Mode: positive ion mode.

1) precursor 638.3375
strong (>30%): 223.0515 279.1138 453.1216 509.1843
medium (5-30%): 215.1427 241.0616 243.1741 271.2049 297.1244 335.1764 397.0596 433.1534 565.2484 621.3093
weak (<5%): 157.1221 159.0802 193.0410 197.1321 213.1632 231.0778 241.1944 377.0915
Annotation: Unassigned. Eluted at 463 s.

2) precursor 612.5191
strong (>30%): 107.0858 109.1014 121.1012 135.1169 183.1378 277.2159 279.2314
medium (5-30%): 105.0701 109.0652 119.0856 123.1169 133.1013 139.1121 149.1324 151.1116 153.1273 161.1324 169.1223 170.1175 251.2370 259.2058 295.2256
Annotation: Fragments with one fitting formula: 161.1324 C12H17+, 149.1324 C11H17+, 139.1121 C9H15O+, 135.1169 C10H15+, 133.1013 C10H13+, 123.1169 C9H15+, 121.1012 C9H13+, 119.0856 C9H11+, 109.1014 C8H13+, 109.0652 C7H9O+, 107.0858 C8H11+, 105.0701 C8H9+. Eluted at 463 s.

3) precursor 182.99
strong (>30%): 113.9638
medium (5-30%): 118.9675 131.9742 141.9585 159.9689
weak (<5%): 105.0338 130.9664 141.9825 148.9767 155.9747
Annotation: Likely inorganic or metal-containing ion. Eluted at 464 s.

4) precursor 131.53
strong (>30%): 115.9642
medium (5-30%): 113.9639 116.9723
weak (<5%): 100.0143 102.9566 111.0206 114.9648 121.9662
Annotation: Likely inorganic or metal-containing ion. Eluted at 464 s.

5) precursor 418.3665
strong (>30%): 161.0959 243.1740 383.3302
medium (5-30%): 107.0856 109.1013 111.1172 119.0856 123.1171 131.0853 189.1274 201.1271 215.1424 225.1632 229.1584 257.1894 267.2107 271.2054 281.2258 285.2215 299.2370 365.3200 401.3411
Annotation: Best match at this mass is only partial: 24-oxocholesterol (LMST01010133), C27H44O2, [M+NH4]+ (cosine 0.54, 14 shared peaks). Fragments with one fitting formula: 131.0853 C10H11+, 123.1171 C9H15+, 119.0856 C9H11+, 111.1172 C8H15+, 109.1013 C8H13+, 107.0856 C8H11+. Eluted at 464 s.

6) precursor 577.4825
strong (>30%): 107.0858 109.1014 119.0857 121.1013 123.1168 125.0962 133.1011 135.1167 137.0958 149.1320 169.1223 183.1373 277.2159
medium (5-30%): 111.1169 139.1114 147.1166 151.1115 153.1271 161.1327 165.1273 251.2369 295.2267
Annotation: Fragments with one fitting formula: 161.1327 C12H17+, 149.1320 C11H17+, 147.1166 C11H15+, 135.1167 C10H15+, 133.1011 C10H13+, 125.0962 C8H13O+, 123.1168 C9H15+, 121.1013 C9H13+, 119.0857 C9H11+, 111.1169 C8H15+, 109.1014 C8H13+, 107.0858 C8H11+. Eluted at 465 s.

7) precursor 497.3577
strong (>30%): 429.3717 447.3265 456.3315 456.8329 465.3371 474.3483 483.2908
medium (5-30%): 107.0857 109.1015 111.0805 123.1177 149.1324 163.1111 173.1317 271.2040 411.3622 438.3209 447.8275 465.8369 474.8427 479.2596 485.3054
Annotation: Fragments with one fitting formula: 173.1317 C13H17+, 149.1324 C11H17+, 111.0805 C7H11O+, 109.1015 C8H13+, 107.0857 C8H11+. Eluted at 466 s.

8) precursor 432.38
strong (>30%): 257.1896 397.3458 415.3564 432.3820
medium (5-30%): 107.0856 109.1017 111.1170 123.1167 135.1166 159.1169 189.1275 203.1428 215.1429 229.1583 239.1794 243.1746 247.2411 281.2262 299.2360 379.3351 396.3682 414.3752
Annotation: Fragments with one fitting formula: 159.1169 C12H15+, 135.1166 C10H15+, 123.1167 C9H15+, 111.1170 C8H15+, 109.1017 C8H13+, 107.0856 C8H11+. Eluted at 468 s.

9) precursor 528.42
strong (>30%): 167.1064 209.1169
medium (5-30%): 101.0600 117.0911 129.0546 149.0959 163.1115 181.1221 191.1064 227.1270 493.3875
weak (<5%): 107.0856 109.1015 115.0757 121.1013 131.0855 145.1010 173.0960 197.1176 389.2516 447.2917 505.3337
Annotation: Fragments with one fitting formula: 117.0911 C6H13O2+, 101.0600 C5H9O2+. Eluted at 468 s.

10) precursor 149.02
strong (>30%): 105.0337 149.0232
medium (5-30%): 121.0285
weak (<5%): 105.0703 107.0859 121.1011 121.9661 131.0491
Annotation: Not annotated. Eluted at 468 s.

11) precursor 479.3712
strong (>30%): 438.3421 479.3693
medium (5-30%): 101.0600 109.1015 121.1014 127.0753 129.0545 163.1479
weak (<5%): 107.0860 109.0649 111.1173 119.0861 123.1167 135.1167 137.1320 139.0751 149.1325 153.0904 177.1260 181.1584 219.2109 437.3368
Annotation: Fragments with one fitting formula: 163.1479 C12H19+, 149.1325 C11H17+, 135.1167 C10H15+, 123.1167 C9H15+, 121.1014 C9H13+, 111.1173 C8H15+, 109.1015 C8H13+, 109.0649 C7H9O+, 107.0860 C8H11+, 101.0600 C5H9O2+. Eluted at 471 s.

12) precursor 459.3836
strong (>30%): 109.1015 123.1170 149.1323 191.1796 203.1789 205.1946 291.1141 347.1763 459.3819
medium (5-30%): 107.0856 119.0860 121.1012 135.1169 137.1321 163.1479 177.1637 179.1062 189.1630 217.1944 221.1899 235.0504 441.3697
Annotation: Fragments with one fitting formula: 163.1479 C12H19+, 149.1323 C11H17+, 137.1321 C10H17+, 135.1169 C10H15+, 123.1170 C9H15+, 121.1012 C9H13+, 119.0860 C9H11+, 109.1015 C8H13+, 107.0856 C8H11+. Eluted at 472 s.

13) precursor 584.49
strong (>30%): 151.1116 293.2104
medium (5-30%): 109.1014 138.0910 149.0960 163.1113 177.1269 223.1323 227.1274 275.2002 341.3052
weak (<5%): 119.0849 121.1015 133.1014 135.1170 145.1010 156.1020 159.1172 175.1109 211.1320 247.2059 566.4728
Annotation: Fragments with one fitting formula: 109.1014 C8H13+. Eluted at 472 s.

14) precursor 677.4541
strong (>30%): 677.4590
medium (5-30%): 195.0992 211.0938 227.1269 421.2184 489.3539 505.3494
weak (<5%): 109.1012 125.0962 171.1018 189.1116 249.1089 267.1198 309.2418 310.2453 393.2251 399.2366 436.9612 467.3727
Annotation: Fragments with one fitting formula: 125.0962 C8H13O+, 109.1012 C8H13+. Eluted at 473 s.

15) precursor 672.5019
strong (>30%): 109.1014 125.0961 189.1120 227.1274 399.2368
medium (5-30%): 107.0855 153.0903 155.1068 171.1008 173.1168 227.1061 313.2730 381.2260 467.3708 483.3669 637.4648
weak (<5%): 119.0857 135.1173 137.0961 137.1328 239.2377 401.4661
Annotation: Fragments with one fitting formula: 155.1068 C9H15O2+, 109.1014 C8H13+, 107.0855 C8H11+. Eluted at 474 s.

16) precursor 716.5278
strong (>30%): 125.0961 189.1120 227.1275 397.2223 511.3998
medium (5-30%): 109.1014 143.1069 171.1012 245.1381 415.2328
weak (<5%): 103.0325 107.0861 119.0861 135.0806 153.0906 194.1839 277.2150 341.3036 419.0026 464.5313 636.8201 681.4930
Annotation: Fragments with one fitting formula: 143.1069 C8H15O2+, 125.0961 C8H13O+, 109.1014 C8H13+. Eluted at 475 s.

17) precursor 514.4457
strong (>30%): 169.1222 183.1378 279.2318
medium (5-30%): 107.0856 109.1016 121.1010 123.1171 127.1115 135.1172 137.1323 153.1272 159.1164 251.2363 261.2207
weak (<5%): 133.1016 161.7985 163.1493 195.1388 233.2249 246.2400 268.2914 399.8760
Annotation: Fragments with one fitting formula: 159.1164 C12H15+, 137.1323 C10H17+, 135.1172 C10H15+, 123.1171 C9H15+, 121.1010 C9H13+, 109.1016 C8H13+, 107.0856 C8H11+. Eluted at 476 s.

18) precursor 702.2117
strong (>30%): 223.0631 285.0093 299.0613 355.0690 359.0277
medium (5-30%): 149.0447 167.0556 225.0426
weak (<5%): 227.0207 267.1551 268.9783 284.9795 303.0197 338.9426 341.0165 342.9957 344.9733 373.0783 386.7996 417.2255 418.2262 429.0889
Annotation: Likely siloxane background ion. Eluted at 476 s.

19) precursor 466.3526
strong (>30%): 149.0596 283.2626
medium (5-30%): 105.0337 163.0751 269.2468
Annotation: Unassigned. Eluted at 476 s.

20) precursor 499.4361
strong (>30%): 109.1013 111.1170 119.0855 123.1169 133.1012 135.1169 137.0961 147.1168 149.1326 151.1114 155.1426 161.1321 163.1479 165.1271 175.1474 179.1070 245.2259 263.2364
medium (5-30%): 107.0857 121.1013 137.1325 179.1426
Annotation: Fragments with one fitting formula: 163.1479 C12H19+, 161.1321 C12H17+, 149.1326 C11H17+, 147.1168 C11H15+, 137.1325 C10H17+, 137.0961 C9H13O+, 135.1169 C10H15+, 133.1012 C10H13+, 123.1169 C9H15+, 121.1013 C9H13+, 119.0855 C9H11+, 111.1170 C8H15+, 109.1013 C8H13+, 107.0857 C8H11+. Eluted at 476 s.

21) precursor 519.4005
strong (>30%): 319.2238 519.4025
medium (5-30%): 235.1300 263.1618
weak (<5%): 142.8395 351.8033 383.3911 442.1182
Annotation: Not annotated. Eluted at 476 s.

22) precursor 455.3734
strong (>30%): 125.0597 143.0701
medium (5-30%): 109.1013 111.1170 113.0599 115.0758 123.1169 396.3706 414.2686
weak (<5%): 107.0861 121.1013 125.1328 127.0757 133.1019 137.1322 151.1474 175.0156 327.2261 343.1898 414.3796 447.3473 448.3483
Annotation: Fragments with one fitting formula: 125.0597 C7H9O2+, 123.1169 C9H15+, 115.0758 C6H11O2+, 113.0599 C6H9O2+, 111.1170 C8H15+, 109.1013 C8H13+. Eluted at 477 s.

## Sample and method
Listed for the study as a whole: Homo sapiens, Felis catus
Acquired on: qExactive
Preparation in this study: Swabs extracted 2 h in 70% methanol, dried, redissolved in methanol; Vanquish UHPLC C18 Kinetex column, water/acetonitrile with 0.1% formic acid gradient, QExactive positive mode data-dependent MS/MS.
Run details: method: C18 reversed phase, positive mode, QExactive, data-dependent MS/MS; extract: 70% methanol swab extract
Dataset: Fermentation Festival Samples GNPS
